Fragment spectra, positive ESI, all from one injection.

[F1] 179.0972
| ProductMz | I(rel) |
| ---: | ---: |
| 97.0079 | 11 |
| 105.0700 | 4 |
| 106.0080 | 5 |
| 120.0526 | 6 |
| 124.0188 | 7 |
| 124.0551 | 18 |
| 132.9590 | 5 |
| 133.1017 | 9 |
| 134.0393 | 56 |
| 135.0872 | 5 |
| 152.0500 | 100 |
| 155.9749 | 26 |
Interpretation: No confident formula. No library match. RT 30 s.

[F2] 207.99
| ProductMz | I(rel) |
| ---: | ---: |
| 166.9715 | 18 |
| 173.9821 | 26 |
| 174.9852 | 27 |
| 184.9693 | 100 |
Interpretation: Likely inorganic or metal-containing ion. RT 31 s.

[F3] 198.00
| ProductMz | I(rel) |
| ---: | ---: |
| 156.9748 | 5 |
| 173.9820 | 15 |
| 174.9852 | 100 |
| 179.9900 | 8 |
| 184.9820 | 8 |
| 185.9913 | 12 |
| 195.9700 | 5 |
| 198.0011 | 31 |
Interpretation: Likely inorganic or metal-containing ion. RT 32 s.

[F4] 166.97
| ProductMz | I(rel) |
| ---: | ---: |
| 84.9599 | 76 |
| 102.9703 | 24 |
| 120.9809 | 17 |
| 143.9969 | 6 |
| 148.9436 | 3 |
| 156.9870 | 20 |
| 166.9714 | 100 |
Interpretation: Likely inorganic or metal-containing ion. RT 34 s.

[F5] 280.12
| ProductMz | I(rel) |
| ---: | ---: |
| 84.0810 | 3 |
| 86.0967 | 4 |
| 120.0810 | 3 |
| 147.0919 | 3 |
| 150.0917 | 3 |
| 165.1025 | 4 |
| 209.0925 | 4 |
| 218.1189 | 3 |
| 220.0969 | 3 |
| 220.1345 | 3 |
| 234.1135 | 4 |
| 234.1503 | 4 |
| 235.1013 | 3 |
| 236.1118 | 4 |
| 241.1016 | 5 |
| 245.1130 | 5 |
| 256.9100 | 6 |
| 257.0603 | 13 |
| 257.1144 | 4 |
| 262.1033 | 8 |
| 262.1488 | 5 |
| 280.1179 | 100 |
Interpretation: Small ions: 165.1025 C9H13N2O+, 150.0917 C9H12NO+, 147.0919 C9H11N2+, 120.0810 C8H10N+, 86.0967 C5H12N+, 84.0810 C5H10N+. Commonly read as 120.0810 (phenylalanine immonium), 86.0967 (leucine or isoleucine immonium), 84.0810 (lysine or pipecolate immonium), though other structures fit. No confident formula. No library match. RT 39 s.

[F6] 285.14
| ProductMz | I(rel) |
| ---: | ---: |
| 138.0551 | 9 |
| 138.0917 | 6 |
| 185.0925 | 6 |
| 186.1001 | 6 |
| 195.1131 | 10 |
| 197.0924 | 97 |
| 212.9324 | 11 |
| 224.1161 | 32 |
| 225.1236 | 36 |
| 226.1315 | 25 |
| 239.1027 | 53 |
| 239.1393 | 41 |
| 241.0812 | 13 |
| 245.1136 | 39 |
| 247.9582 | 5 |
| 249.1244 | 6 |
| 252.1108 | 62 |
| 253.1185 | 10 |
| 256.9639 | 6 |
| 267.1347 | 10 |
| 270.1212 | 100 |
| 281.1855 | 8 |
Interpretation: Small ions: 138.0917 C8H12NO+, 138.0551 C7H8NO2+. No confident formula. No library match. RT 40 s.

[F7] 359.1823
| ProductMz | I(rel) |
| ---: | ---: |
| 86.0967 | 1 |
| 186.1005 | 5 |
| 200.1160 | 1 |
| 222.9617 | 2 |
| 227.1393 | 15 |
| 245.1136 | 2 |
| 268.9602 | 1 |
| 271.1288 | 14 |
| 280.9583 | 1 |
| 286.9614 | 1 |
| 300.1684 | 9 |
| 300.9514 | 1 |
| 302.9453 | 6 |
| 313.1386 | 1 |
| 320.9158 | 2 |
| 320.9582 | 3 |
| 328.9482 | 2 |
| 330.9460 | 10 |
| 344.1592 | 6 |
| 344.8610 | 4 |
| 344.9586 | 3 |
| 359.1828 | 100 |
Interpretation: Small ions: 86.0967 C5H12N+. No confident formula. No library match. RT 42 s.

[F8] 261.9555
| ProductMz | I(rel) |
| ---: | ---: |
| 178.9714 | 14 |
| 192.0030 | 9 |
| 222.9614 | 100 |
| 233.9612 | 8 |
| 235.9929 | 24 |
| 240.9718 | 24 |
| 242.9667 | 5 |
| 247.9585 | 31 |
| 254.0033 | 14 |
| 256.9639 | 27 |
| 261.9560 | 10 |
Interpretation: Likely inorganic or metal-containing ion. RT 49 s.

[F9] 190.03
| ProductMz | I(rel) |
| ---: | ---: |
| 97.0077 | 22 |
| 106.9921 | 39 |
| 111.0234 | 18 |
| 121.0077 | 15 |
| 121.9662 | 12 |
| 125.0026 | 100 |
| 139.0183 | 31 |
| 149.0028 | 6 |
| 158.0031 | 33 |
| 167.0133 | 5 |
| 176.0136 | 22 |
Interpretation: No confident formula. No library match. RT 49 s.

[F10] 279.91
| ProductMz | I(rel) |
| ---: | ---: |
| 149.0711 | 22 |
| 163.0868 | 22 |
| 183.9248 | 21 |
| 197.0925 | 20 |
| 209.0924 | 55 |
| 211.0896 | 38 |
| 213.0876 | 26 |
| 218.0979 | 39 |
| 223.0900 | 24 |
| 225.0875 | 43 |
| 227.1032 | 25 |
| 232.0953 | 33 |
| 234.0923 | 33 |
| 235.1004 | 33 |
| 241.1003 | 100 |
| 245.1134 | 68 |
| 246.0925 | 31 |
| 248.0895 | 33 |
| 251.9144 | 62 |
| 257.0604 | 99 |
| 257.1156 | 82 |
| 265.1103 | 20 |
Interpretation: Likely inorganic or metal-containing ion. This scan alone may not settle the call. RT 50 s.

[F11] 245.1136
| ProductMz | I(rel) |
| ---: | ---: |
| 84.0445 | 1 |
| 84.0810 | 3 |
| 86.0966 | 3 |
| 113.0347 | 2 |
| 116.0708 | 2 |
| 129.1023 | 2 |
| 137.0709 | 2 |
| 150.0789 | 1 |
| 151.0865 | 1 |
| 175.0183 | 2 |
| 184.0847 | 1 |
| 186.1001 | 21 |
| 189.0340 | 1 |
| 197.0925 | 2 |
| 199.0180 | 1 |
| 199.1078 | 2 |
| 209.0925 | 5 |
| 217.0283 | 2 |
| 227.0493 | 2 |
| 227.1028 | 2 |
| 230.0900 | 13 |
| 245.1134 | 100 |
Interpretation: Small ions: 116.0708 C5H10NO2+, 113.0347 C4H5N2O2+, 86.0966 C5H12N+, 84.0810 C5H10N+, 84.0445 C4H6NO+. Commonly read as 86.0966 (leucine or isoleucine immonium), 84.0810 (lysine or pipecolate immonium), though other structures fit. No confident formula. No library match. RT 51 s.

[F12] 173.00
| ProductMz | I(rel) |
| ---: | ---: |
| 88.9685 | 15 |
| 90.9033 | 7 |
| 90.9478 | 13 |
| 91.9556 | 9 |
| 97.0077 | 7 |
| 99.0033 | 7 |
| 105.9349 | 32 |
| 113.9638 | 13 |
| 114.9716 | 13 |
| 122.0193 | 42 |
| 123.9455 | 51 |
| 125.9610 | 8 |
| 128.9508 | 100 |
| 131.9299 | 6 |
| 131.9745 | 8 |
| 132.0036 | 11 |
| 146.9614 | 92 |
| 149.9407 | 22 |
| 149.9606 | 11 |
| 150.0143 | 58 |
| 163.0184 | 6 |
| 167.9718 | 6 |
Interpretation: Likely inorganic or metal-containing ion. RT 52 s.

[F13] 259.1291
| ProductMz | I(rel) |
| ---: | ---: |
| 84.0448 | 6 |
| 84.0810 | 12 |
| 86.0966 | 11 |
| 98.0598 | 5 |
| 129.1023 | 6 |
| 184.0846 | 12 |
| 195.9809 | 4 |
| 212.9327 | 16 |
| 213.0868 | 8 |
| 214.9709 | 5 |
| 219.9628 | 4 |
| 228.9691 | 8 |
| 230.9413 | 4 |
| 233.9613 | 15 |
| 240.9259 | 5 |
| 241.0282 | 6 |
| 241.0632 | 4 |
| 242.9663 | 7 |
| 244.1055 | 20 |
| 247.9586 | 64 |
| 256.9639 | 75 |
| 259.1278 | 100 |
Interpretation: Small ions: 86.0966 C5H12N+, 84.0810 C5H10N+, 84.0448 C4H6NO+. Commonly read as 86.0966 (leucine or isoleucine immonium), 84.0810 (lysine or pipecolate immonium), though other structures fit. No confident formula. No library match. RT 53 s.

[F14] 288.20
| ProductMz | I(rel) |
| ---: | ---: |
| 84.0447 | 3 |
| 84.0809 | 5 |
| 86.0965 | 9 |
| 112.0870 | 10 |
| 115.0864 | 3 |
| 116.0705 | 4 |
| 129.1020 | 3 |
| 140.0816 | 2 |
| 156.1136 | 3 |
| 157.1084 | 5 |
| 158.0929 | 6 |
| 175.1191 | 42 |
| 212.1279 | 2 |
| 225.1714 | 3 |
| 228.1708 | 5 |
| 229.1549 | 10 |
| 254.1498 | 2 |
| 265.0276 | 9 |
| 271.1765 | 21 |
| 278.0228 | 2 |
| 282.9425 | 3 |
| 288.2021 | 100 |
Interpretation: Small ions: 116.0705 C5H10NO2+, 86.0965 C5H12N+, 84.0809 C5H10N+, 84.0447 C4H6NO+. Commonly read as 86.0965 (leucine or isoleucine immonium), though other structures fit. No confident formula. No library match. RT 58 s.

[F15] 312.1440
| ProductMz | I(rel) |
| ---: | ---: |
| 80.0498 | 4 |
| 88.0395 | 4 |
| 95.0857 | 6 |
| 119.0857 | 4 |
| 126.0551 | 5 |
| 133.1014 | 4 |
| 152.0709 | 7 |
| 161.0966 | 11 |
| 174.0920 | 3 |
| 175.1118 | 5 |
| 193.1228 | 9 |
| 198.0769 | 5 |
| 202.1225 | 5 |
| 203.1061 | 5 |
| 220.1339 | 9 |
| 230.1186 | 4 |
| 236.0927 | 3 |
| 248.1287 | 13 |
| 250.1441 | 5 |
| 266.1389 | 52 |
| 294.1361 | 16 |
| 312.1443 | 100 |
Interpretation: Small ions: 152.0709 C8H10NO2+, 133.1014 C10H13+, 126.0551 C6H8NO2+, 119.0857 C9H11+, 95.0857 C7H11+, 88.0395 C3H6NO2+, 80.0498 C5H6N+. No confident formula. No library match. RT 69 s.

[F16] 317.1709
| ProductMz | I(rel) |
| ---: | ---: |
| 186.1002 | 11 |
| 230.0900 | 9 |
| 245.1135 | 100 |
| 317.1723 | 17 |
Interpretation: No confident formula. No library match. RT 78 s.

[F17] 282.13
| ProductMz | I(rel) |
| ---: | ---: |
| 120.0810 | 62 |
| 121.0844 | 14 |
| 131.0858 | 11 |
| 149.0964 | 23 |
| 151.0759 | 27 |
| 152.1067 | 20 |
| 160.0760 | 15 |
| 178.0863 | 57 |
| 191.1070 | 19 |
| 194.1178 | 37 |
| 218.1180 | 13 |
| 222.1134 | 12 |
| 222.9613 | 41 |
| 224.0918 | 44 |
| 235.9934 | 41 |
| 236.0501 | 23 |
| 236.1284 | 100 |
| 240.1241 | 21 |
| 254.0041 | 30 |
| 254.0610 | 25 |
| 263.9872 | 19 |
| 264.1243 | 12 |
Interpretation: Small ions: 131.0858 C10H11+, 120.0810 C8H10N+. Commonly read as 120.0810 (phenylalanine immonium), though other structures fit. No confident formula. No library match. RT 83 s.

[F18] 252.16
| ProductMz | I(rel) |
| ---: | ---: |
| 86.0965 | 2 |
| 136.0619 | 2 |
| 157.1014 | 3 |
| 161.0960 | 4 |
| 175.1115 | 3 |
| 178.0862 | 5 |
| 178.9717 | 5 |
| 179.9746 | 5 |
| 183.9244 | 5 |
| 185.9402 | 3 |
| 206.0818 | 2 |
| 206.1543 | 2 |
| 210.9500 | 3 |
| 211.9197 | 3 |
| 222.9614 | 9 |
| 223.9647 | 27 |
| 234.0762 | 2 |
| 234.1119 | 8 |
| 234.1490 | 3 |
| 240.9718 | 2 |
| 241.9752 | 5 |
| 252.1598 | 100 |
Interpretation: Small ions: 86.0965 C5H12N+. No confident formula. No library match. RT 114 s.

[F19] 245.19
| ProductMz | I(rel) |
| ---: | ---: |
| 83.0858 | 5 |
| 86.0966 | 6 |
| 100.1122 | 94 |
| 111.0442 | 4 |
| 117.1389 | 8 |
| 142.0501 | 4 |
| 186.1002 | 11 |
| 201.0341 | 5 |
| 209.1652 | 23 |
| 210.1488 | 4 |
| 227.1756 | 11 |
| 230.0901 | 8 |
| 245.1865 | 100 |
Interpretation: No confident formula. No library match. RT 118 s.

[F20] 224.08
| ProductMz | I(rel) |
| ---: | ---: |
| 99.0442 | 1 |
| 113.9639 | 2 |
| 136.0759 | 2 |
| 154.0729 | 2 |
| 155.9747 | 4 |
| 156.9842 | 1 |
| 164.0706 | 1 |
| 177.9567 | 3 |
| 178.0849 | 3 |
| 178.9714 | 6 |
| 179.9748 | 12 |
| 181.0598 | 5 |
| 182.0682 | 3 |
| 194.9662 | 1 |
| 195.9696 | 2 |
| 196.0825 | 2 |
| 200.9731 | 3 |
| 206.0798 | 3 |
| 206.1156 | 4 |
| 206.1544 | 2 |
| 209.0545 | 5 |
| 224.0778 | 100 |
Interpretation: Small ions: 99.0442 C5H7O2+. No confident formula. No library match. RT 124 s.

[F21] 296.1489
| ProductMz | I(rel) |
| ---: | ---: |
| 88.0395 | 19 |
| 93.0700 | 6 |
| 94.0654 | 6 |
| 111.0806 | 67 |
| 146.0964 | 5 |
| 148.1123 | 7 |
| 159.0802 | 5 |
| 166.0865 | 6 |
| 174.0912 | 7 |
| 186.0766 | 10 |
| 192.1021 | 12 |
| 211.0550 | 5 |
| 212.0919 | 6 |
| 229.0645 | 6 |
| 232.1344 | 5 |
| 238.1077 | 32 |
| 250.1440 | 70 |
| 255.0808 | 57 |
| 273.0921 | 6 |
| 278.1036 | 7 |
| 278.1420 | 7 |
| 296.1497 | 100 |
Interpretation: Small ions: 148.1123 C10H14N+, 146.0964 C10H12N+, 111.0806 C7H11O+, 94.0654 C6H8N+, 93.0700 C7H9+, 88.0395 C3H6NO2+. No confident formula. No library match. RT 126 s.

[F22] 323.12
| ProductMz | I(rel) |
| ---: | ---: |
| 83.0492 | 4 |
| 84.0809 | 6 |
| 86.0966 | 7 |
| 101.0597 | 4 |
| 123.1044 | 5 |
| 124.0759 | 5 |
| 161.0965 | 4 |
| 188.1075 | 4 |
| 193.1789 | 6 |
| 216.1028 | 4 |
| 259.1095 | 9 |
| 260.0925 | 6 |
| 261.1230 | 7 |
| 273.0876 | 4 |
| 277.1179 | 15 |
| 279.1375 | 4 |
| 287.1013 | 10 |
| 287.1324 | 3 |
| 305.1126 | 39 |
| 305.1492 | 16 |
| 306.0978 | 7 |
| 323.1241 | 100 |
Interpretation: Small ions: 124.0759 C7H10NO+, 86.0966 C5H12N+, 84.0809 C5H10N+. Commonly read as 86.0966 (leucine or isoleucine immonium), 84.0809 (lysine or pipecolate immonium), though other structures fit. No confident formula. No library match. RT 130 s.

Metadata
Study organism: Pseudonitzschia
MS platform: Q-Exactive
Preparation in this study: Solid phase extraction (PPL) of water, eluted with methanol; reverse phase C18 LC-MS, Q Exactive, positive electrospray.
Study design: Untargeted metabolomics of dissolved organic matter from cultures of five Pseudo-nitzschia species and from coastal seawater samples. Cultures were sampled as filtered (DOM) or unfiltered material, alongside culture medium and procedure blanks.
This injection: material: coastal seawater dissolved organic matter; setting: coastal seawater site; extract: unfiltered
Project: Pseudonitzschia Metabolomes
MassIVE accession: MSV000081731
